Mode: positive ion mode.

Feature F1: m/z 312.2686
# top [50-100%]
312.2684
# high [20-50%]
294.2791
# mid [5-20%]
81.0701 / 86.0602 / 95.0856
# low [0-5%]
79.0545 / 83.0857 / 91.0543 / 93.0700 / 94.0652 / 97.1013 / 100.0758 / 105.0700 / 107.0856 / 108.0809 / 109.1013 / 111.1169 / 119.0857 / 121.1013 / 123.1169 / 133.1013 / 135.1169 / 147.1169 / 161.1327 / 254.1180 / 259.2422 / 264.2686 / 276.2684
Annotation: By mass alone: 161.1327 C12H17+, 147.1169 C11H15+, 135.1169 C10H15+, 133.1013 C10H13+, 123.1169 C9H15+, 121.1013 C9H13+, 119.0857 C9H11+, 109.1013 C8H13+, 107.0856 C8H11+, 105.0700 C8H9+, 97.1013 C7H13+, 95.0856 C7H11+, 93.0700 C7H9+, 91.0543 C7H7+, 86.0602 C4H8NO+, 83.0857 C6H11+, 81.0701 C6H9+, 79.0545 C6H7+. Eluted at 588 s.

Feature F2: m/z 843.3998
# top [50-100%]
843.4002 [precursor]
# high [20-50%]
111.0442 [C6H7O2+] / 227.0894 [C9H16NaO5+] / 413.1794 [C18H30NaO9+] / 453.2100 [C21H34NaO9+]
# mid [5-20%]
83.0495 [C5H7O+] / 99.0442 [C5H7O2+] / 101.0599 [C5H9O2+] / 129.0547 [C6H9O3+] / 169.0482 [C6H10NaO4+] / 169.0862 [C9H13O3+] / 187.0970 [C9H15O4+] / 209.0787 [C9H14NaO4+] / 245.1380 [C12H21O5+] / 267.1196 / 355.1373 [C15H24NaO8+] / 395.1687 [C18H28NaO8+] / 599.2685 [C27H44NaO13+] / 639.2980 [C30H48NaO13+]
# low [0-5%]
79.0548 [C6H7+] / 97.1014 [C7H13+] / 123.0807 [C8H11O+] / 125.0967 [C8H13O+] / 143.0709 [C7H11O3+] / 147.0657 [C6H11O4+] / 227.1289 [C12H19O4+] / 376.3438 / 377.3488
Annotation: Ion formula probably C39H64NaO18+. Confidence 0.64. Eluted at 587 s.

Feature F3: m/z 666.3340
# top [50-100%]
130.0864 / 155.0705 [C8H11O3+]
# high [20-50%]
83.0494 [C5H7O+] / 84.0810
# mid [5-20%]
81.0702 [C6H9+] / 87.0443 [C4H7O2+] / 93.0700 [C7H9+] / 101.0599 [C5H9O2+] / 107.0856 [C8H11+] / 123.0805 [C8H11O+] / 123.1170 [C9H15+] / 169.0863 [C9H13O3+] / 173.0814 [C8H13O4+] / 205.1073 [C9H17O5+] / 241.1070 [C12H17O5+] / 259.1171 [C12H19O6+] / 345.1552 [C16H25O8+] / 634.4341
# low [0-5%]
95.0857 [C7H11+] / 109.0650 / 119.0703 [C5H11O3+] / 119.0856 [C9H11+] / 121.1015 [C9H13+] / 133.1014 / 147.1170 / 187.0967 [C9H15O4+] / 273.1336 [C13H21O6+] / 291.1436 [C13H23O7+]
Annotation: Ion formula C30H52NO15+; adduct and structure open. A better scan would help confirm this. Confidence 0.96. Eluted at 593 s.

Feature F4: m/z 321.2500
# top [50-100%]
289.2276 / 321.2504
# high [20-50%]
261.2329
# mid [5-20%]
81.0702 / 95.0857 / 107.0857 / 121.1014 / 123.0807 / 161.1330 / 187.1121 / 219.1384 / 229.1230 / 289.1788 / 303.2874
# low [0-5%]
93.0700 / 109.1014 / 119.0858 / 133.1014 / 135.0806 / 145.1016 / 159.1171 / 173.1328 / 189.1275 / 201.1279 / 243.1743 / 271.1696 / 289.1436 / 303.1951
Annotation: By mass alone: 121.1014 C9H13+, 107.0857 C8H11+, 95.0857 C7H11+, 81.0702 C6H9+. Eluted at 599 s.

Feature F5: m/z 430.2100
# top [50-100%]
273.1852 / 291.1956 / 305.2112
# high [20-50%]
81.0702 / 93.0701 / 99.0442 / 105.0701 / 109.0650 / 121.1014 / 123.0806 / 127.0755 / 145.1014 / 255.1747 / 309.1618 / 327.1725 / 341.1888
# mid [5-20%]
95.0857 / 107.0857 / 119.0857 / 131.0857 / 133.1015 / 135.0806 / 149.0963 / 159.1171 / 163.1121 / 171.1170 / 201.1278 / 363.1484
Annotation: By mass alone: 171.1170 C13H15+, 163.1121 C11H15O+, 159.1171 C12H15+, 149.0963 C10H13O+, 145.1014 C11H13+, 135.0806 C9H11O+, 133.1015 C10H13+, 131.0857 C10H11+, 127.0755 C7H11O2+, 123.0806 C8H11O+, 121.1014 C9H13+, 119.0857 C9H11+, 109.0650 C7H9O+, 107.0857 C8H11+, 105.0701 C8H9+, 99.0442 C5H7O2+, 95.0857 C7H11+, 93.0701 C7H9+, 81.0702 C6H9+. Eluted at 596 s.

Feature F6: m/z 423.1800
# top [50-100%]
111.0443 [C6H7O2+] / 201.1124 [C10H17O4+] / 263.1048 [C12H20ClO4+ (loss of C7H12O4)]
# high [20-50%]
129.0549 [C6H9O3+]
# mid [5-20%]
83.0494 [C5H7O+] / 101.0599 [C5H9O2+] / 115.0756 [C6H11O2+] / 143.0706 [C7H11O3+] / 147.0656 [C6H11O4+] / 161.0812 [C7H13O4+] / 169.0867 [C9H13O3+]
# low [0-5%]
95.0857 [C7H11+] / 97.0649 [C6H9O+] / 223.0742
Annotation: Ion formula probably C19H32ClO8+. Another ion of the same compound would help confirm this. Confidence 0.69. Eluted at 599 s.

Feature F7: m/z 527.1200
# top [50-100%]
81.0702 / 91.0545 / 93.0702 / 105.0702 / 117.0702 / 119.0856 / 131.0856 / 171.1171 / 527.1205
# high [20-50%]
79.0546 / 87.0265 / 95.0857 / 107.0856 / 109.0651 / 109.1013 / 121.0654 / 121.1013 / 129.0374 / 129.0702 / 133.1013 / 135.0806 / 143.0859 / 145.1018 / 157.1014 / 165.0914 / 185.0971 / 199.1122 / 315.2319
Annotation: Formula candidates: C26H23O12+ 0.60; C27H19N4O8+ 0.08. If C26H23O12+: peaks explained: 199.1122 C14H15O+, 185.0971 C13H13O+, 171.1171 C13H15+, 165.0914 C10H13O2+, 157.1014 C12H13+, 145.1018 C11H13+, 143.0859 C11H11+, 135.0806 C9H11O+, 133.1013 C10H13+, 131.0856 C10H11+, 129.0702 C10H9+, 121.1013 C9H13+, 121.0654 C8H9O+, 119.0856 C9H11+, 117.0702 C9H9+, 109.1013 C8H13+, 109.0651 C7H9O+, 107.0856 C8H11+, 105.0702 C8H9+, 95.0857 C7H11+, 93.0702 C7H9+, 91.0545 C7H7+, 81.0702 C6H9+, 79.0546 C6H7+. Eluted at 595 s.

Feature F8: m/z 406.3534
# top [50-100%]
406.3535 [precursor]
# high [20-50%]
229.1438
# mid [5-20%]
88.0759 [C4H10NO+] / 102.0915 [C5H12NO+] / 111.0442 [C6H7O2+] / 132.1021 [C6H14NO2+] / 143.0705 [C7H11O3+]
# low [0-5%]
75.0444 / 83.0494 / 85.1014 / 99.0442 / 115.0755 [C6H11O2+] / 129.0548 [C6H9O3+] / 161.0812 [C7H13O4+] / 164.1284 [C7H18NO3+] / 300.2899 / 330.3003 [C19H40NO3+ (loss of C3H8O2)] / 357.1706
Annotation: Ion C22H48NO5+, likely [M]+ of C22H48NO5; structure open. Confidence 0.84. Eluted at 590 s.

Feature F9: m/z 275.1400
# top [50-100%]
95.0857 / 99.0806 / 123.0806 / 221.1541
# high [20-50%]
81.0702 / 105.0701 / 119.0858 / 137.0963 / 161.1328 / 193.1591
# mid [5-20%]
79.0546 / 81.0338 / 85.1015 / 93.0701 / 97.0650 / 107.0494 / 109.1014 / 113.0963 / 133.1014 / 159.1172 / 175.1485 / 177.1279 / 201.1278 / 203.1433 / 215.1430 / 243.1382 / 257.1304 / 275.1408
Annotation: Losses from the precursor: H2O to 257.1304. By mass alone: 161.1328 C12H17+, 159.1172 C12H15+, 137.0963 C9H13O+, 133.1014 C10H13+, 123.0806 C8H11O+, 119.0858 C9H11+, 113.0963 C7H13O+, 109.1014 C8H13+, 107.0494 C7H7O+, 105.0701 C8H9+, 99.0806 C6H11O+, 97.0650 C6H9O+, 95.0857 C7H11+, 93.0701 C7H9+, 85.1015 C6H13+, 81.0702 C6H9+, 81.0338 C5H5O+, 79.0546 C6H7+. Eluted at 591 s.

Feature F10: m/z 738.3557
# top [50-100%]
155.0706 [C8H11O3+] / 187.0968 [C9H15O4+]
# high [20-50%]
81.0702 [C6H9+] / 111.0444 [C6H7O2+] / 141.0912 [C8H13O2+] / 188.1000 / 201.1122 [C10H17O4+] / 577.2268
# mid [5-20%]
79.0546 [C6H7+] / 83.0493 [C5H7O+] / 87.0444 [C4H7O2+] / 91.0543 [C7H7+] / 101.0600 [C5H9O2+] / 105.0701 [C8H9+] / 109.0651 [C7H9O+] / 129.0549 [C6H9O3+] / 169.0861 [C9H13O3+] / 202.1161 / 203.1196 / 248.1471 / 259.1176 [C12H19O6+] / 320.1004 / 340.3000 [C24H38N+] / 345.1546 [C16H25O8+] / 365.1909 [C27H25O+] / 374.1907 [C28H24N+] / 388.2050 [C26H28O3+•] / 649.2477
Annotation: Ion formula probably C33H56NO17+. Confidence 0.53. Eluted at 594 s.

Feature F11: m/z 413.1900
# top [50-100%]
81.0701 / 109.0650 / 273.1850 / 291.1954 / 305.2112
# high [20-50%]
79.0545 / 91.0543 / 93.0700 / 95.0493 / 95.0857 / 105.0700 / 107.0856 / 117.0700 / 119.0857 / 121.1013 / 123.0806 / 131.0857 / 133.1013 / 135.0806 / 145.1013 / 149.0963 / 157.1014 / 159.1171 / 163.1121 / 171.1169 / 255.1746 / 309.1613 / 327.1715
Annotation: Formula candidates: C23H29N2O3S+ 0.79. Top candidate: [M+H]+ of C23H28N2O3S. If C23H29N2O3S+: fragments: 327.1715 C19H23N2O3+, 273.1850 C18H25O2+, 255.1746 C18H23O+, 171.1169 C13H15+, 163.1121 C11H15O+, 159.1171 C12H15+, 157.1014 C12H13+, 149.0963 C10H13O+, 145.1013 C11H13+, 135.0806 C9H11O+, 133.1013 C10H13+, 131.0857 C10H11+, 123.0806 C8H11O+, 121.1013 C9H13+, 119.0857 C9H11+, 117.0700 C9H9+, 109.0650 C7H9O+, 107.0856 C8H11+, 105.0700 C8H9+, 95.0857 C7H11+, 95.0493 C6H7O+, 93.0700 C7H9+, 91.0543 C7H7+, 81.0701 C6H9+, 79.0545 C6H7+. Eluted at 596 s.

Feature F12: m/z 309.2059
# top [50-100%]
137.0599 [C8H9O2+ (loss of C10H20O2)] / 277.1799 [C17H25O3+ (loss of CH4O)]
# mid [5-20%]
81.0701 [C6H9+] / 111.0442 [C6H7O2+ (loss of C12H22O2)] / 147.1170 [C11H15+ (loss of C7H14O4)] / 161.0963 [C11H13O+ (loss of C7H16O3)] / 175.1120 [C12H15O+ (loss of C6H14O3)] / 203.1797 [C15H23+ (loss of C3H6O4)] / 231.1747 [C16H23O+ (loss of C2H6O3)] / 249.1851 [C16H25O2+ (loss of C2H4O2)] / 295.1903 [C17H27O4+ (loss of CH2)]
# low [0-5%]
95.0857 / 109.0650 / 121.1013 / 125.0599 / 133.1013 / 135.1170 [C10H15+ (loss of C8H14O4)] / 149.0963 [C10H13O+ (loss of C8H16O3)] / 163.1120 / 179.1069 / 213.1641 [C16H21+ (loss of C2H8O4)] / 221.1904
Annotation: Ion C18H29O4+, likely [M+H]+ of C18H28O4; structure open. Confidence 0.80. Eluted at 600 s.

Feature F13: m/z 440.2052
# top [50-100%]
111.0442 [C6H7O2+] / 201.1124 [C10H17O4+] / 263.1047 [C12H20ClO4+ (loss of C7H15NO4)]
# high [20-50%]
129.0548 [C6H9O3+]
# mid [5-20%]
83.0494 [C5H7O+] / 101.0599 [C5H9O2+] / 115.0756 [C6H11O2+] / 143.0705 [C7H11O3+] / 169.0862 [C9H13O3+]
Annotation: Ion formula probably C19H35ClNO8+. Confidence 0.55. Eluted at 599 s.

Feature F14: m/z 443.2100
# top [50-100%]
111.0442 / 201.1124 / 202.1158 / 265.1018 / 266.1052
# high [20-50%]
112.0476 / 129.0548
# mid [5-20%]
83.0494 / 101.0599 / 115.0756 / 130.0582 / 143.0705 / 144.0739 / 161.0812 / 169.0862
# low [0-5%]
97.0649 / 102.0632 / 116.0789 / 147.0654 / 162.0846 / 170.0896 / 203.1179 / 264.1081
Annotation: By mass alone: 169.0862 C9H13O3+, 161.0812 C7H13O4+, 143.0705 C7H11O3+, 129.0548 C6H9O3+, 115.0756 C6H11O2+, 111.0442 C6H7O2+, 101.0599 C5H9O2+, 83.0494 C5H7O+. Eluted at 598 s.

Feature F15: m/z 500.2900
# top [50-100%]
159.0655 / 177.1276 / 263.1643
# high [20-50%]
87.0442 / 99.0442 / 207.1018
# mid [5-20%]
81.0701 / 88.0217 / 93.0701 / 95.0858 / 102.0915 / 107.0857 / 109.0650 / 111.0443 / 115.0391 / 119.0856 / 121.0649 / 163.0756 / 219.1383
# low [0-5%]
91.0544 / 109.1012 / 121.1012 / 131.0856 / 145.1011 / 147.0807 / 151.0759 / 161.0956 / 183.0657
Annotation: By mass alone: 159.0655 C7H11O4+, 121.0649 C8H9O+, 119.0856 C9H11+, 115.0391 C5H7O3+, 111.0443 C6H7O2+, 109.0650 C7H9O+, 107.0857 C8H11+, 102.0915 C5H12NO+, 99.0442 C5H7O2+, 95.0858 C7H11+, 93.0701 C7H9+, 87.0442 C4H7O2+, 81.0701 C6H9+. Eluted at 596 s.

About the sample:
Source given for the study: environmental samples
Acquired on: Q Exactive
Study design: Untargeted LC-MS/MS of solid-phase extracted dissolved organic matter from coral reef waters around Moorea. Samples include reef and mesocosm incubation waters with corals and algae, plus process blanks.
Setting: coral reef, Moorea
Extract: solid-phase extraction (PPL)
Material: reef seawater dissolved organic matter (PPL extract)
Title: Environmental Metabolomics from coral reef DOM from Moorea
